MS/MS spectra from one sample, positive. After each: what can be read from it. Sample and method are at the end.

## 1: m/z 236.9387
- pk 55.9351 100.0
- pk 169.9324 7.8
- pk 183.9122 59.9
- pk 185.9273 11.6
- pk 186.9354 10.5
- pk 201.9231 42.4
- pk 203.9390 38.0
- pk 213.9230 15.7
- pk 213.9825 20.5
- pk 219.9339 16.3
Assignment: Reads as inorganic or metal-containing ion. Retention 325 s.

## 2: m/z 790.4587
- pk 58.0658 7.8 = C3H8N+
- pk 71.0498 5.0 = C4H7O+
- pk 81.0704 16.2 = C6H9+
- pk 83.0497 100.0 = C5H7O+
- pk 85.0289 8.3 = C4H5O2+
- pk 88.0762 8.2 = C4H10NO+
- pk 109.0655 24.2 = C7H9O+
- pk 127.0756 29.2 = C7H11O2+
- pk 303.3268 5.9
- pk 768.3316 5.3
Assignment: Ion formula probably C39H68NO15+. Retention 324 s.

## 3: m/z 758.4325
- pk 57.0342 8.2 = C3H5O+
- pk 79.0548 5.5 = C6H7+
- pk 81.0704 9.3 = C6H9+
- pk 83.0497 34.7 = C5H7O+
- pk 88.0762 14.9 = C4H10NO+
- pk 98.0968 4.3 = C6H12N+
- pk 109.0651 100.0 = C7H9O+
- pk 116.0708 4.9 = C5H10NO2+
- pk 174.1125 4.4 = C8H16NO3+
Assignment: [M+H]+ of C38H63NO14; best candidate, uncertain: Leucomycin A7, CCC(=O)OC1C(C)OC(OC2C(C)OC(OC3C(CC=O)CC(C)C(O)C=CC=CCC(C)OC(=O)CC(O)C3OC)C(O)C2N(C)C)CC1(C)O. Retention 327 s.
Structure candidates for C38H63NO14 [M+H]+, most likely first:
Leucomycin A7, CCC(=O)OC1C(C)OC(OC2C(C)OC(OC3C(CC=O)CC(C)C(O)C=CC=CCC(C)OC(=O)CC(O)C3OC)C(O)C2N(C)C)CC1(C)O: 68%
something else: 32%

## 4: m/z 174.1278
- pk 55.9350 16.5
- pk 118.0653 37.6 = C8H8N+ (C4H8 lost)
- pk 132.0808 89.8 = C9H10N+ (C3H6 lost)
- pk 144.0811 24.4 = C10H10N+ (C2H6 lost)
- pk 145.0889 29.1 = C10H11N+•
- pk 146.0792 18.6
- pk 146.0964 10.8 = C10H12N+ (C2H4 lost)
- pk 158.0964 12.1 = C11H12N+ (CH4 lost)
- pk 159.1045 41.1 = C11H13N+•
- pk 174.1279 100.0 = C12H16N+ (precursor)
Assignment: [M+H]+ of C12H15N, probably 2,2,4-Trimethyl-1,2-dihydroquinoline, CC1=CC(C)(C)Nc2ccccc21. Likely class: Quinolines and derivatives. Retention 329 s.
Structure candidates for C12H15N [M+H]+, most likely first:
2,2,4-Trimethyl-1,2-dihydroquinoline, CC1=CC(C)(C)Nc2ccccc21: 87%
something else: 13%

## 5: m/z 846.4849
- pk 83.0497 100.0 = C5H7O+
- pk 87.0445 15.7 = C4H7O2+
- pk 88.0762 64.6 = C4H10NO+
- pk 98.0969 22.2 = C6H12N+
- pk 100.0760 9.3 = C5H10NO+
- pk 101.0601 45.5 = C5H9O2+
- pk 114.0915 12.4 = C6H12NO+
- pk 116.0709 20.6 = C5H10NO2+
- pk 156.1020 9.7 = C8H14NO2+
- pk 174.1127 22.8 = C8H16NO3+
Assignment: [M+H]+ of C42H71NO16; best candidate, uncertain: COC1C(O)CC(=O)OC(C)CC=CC=CC(OC2CC(C)(O)C(O)C(C)O2)C(C)CC(CC=O)C1OC1OC(C)C(OC2CC(C)(O)C(O)C(C)O2)C(N(C)C)C1O. Likely class: Organooxygen compounds. Retention 322 s.
Structure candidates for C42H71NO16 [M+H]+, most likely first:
COC1C(O)CC(=O)OC(C)CC=CC=CC(OC2CC(C)(O)C(O)C(C)O2)C(C)CC(CC=O)C1OC1OC(C)C(OC2CC(C)(O)C(O)C(C)O2)C(N(C)C)C1O: 52%
COC1C(O)CC(=O)OC(C)CC=CC=CC(OC2CC(C)(O)C(O)CO2)C(C)CC(CC=O)C1OC1OC(C)C(OC2CC(C)(OC)C(O)C(C)O2)C(N(C)C)C1O (in silico): 3%
something else: 45%

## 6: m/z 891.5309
- pk 120.0810 14.0 = C8H10N+
- pk 121.0888 100.0 = C8H11N+•
- pk 125.9852 4.6
- pk 134.0966 9.1 = C9H12N+
- pk 160.1118 6.1 = C11H14N+
- pk 184.1119 5.6 = C13H14N+
- pk 279.1617 4.8
- pk 280.1694 83.8 = C19H22NO+
- pk 303.3229 4.7
- pk 428.2593 5.9 = C29H34NO2+
Assignment: Ion formula probably C58H71N2O6+. Another ion of the same compound would help confirm this. Retention 319 s.

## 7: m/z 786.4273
- pk 58.0658 4.7 = C3H8N+
- pk 79.0548 6.7 = C6H7+
- pk 81.0705 10.5 = C6H9+
- pk 83.0497 34.4 = C5H7O+
- pk 87.0445 4.9 = C4H7O2+
- pk 88.0762 17.2 = C4H10NO+
- pk 98.0968 4.8 = C6H12N+
- pk 109.0651 100.0 = C7H9O+
- pk 116.0709 5.6 = C5H10NO2+
- pk 174.1128 4.0 = C8H16NO3+
Assignment: C39H64NO15+; most likely C39H63NO15 as [M+H]+. No structure assigned. Likely class: Carboxylic acids and derivatives. Retention 320 s.
Structure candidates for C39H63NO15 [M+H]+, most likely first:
Leucomycin A8, COC1C(OC(C)=O)CC(=O)OC(C)CC=CC=CC(O)C(C)CC(CC=O)C1OC1OC(C)C(OC2CC(C)(O)C(OC(C)=O)C(C)O2)C(N(C)C)C1O: 30%
COC1C(O)CC(=O)OC(C)CC=CC=CC(OC(C)=O)C(C)CC(CC=O)C1OC1OC(C)C(OC2CC(C)(O)C(OC(C)=O)C(C)O2)C(N(C)C)C1O: 6%
something else: 64%

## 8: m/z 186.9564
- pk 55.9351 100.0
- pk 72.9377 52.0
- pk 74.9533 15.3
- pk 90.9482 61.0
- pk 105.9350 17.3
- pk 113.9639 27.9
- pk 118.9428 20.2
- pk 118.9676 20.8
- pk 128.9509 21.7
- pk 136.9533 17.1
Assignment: Reads as inorganic or metal-containing ion. Retention 330 s.

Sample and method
Acquired on: Q Exactive HF
Study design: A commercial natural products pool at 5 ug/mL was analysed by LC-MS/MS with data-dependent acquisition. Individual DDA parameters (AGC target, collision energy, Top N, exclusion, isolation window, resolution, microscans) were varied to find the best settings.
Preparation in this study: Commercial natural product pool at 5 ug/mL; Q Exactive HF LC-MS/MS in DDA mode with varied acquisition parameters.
Dose: 5 ug/mL
Material: commercial natural products pool
Method: DDA, NCE 50
Study: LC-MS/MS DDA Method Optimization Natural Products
Keywords: Natural compounds, Parameters, DDA
Accession: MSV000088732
